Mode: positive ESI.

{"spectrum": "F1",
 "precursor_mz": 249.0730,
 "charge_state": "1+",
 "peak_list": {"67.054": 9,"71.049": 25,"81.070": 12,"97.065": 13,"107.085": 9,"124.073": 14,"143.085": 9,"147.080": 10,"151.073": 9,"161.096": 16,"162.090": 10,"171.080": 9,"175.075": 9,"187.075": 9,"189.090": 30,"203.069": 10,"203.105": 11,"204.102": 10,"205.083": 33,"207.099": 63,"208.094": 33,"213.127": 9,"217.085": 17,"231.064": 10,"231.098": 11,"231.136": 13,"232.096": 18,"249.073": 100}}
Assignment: Ion formula C11H14NaO5+; adduct and structure open. A better scan would help confirm this. It comes off at 193 s.

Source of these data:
Instrument: Q Exactive
Run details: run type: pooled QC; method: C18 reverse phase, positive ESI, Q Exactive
Project: Chemical and Genetic Fungal Diversity
